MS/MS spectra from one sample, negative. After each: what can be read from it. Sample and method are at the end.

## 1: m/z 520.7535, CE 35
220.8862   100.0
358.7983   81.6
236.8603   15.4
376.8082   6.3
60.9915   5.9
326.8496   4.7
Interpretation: Reads as inorganic or metal-containing ion. (p = 0.80). tR 19.1 min.

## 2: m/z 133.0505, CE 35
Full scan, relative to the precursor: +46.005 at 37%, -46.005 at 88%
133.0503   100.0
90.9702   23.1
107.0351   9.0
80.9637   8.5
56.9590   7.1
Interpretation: Ion formula probably C5H9O4-. This scan alone may not settle the call. tR 19.7 min.

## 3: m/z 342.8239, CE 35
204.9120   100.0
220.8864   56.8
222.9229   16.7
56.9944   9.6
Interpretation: Reads as inorganic or metal-containing ion. (p = 0.80). tR 19.7 min.

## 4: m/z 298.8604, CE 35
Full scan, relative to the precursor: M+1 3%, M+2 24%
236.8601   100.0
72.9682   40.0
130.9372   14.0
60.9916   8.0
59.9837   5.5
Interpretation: Reads as inorganic or metal-containing ion. (p = 0.80). tR 19.5 min.

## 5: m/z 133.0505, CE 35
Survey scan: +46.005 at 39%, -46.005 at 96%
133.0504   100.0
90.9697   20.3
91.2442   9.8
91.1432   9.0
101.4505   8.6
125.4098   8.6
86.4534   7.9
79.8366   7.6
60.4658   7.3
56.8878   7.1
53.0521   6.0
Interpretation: Ion formula C5H9O4-; adduct and structure open. This scan alone may not settle the call. tR 19.3 min.

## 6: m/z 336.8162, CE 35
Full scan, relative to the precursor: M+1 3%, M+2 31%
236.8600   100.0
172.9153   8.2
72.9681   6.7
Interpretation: Reads as inorganic or metal-containing ion. (p = 0.80). tR 19.7 min.

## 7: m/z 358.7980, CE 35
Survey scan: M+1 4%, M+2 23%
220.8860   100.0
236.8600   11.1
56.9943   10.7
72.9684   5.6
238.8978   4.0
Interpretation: Reads as inorganic or metal-containing ion. (p = 0.80). tR 19.2 min.

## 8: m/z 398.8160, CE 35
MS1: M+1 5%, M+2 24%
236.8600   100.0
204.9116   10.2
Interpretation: Reads as inorganic or metal-containing ion. (p = 0.80). tR 19.6 min.

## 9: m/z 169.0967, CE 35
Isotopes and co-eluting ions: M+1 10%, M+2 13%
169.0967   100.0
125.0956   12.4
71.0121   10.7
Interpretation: Ion formula C8H13N2O2-; adduct and structure open. This scan alone may not settle the call. tR 19.3 min.

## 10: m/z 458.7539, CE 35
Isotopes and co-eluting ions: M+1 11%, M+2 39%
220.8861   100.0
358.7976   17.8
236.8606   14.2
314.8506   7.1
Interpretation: Reads as inorganic or metal-containing ion. (p = 0.80). tR 19.2 min.

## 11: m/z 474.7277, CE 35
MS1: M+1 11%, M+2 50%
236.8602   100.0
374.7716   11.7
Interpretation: Reads as inorganic or metal-containing ion. This scan alone may not settle the call. (p = 0.78). tR 19.1 min.

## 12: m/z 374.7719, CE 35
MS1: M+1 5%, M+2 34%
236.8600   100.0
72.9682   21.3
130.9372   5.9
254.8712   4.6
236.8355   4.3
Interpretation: Reads as inorganic or metal-containing ion. (p = 0.80). tR 19.6 min.

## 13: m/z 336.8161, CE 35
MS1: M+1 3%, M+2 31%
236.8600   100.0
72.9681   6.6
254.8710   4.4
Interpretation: Reads as inorganic or metal-containing ion. (p = 0.80). tR 19.2 min.

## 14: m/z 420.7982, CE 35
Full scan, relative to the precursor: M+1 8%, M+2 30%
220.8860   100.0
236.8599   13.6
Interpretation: Reads as inorganic or metal-containing ion. (p = 0.80). tR 19.4 min.

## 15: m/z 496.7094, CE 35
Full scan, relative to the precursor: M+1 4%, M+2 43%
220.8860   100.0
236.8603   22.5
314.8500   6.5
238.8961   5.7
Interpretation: Reads as inorganic or metal-containing ion. (p = 0.80). tR 19.3 min.

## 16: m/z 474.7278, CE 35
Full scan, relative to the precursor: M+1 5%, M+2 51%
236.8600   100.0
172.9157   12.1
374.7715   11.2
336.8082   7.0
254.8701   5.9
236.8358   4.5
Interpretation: Reads as inorganic or metal-containing ion. (p = 0.80). tR 19.5 min.

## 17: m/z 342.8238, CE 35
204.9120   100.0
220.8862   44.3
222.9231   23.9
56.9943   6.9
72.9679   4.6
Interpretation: Reads as inorganic or metal-containing ion. (p = 0.80). tR 19.1 min.

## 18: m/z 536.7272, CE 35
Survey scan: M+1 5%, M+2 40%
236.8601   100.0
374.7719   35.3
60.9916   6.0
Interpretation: Reads as inorganic or metal-containing ion. (p = 0.80). tR 19.4 min.

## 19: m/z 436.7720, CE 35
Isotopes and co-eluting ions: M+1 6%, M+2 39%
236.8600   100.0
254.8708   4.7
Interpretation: Reads as inorganic or metal-containing ion. This scan alone may not settle the call. (p = 0.78). tR 19.6 min.

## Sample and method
Species: Mus musculus
Instrument: Thermo Q Exactive Orbitrap
Preparation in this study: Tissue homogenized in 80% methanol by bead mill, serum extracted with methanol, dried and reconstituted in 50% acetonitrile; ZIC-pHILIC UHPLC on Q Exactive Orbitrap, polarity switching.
Treatment: 13C-glucose infusion of dam for 3 hours
Time: embryonic day 15
Health: normal pregnancy (euglycemic)
Material: fetal brain
Genotype: wild type dam
Study: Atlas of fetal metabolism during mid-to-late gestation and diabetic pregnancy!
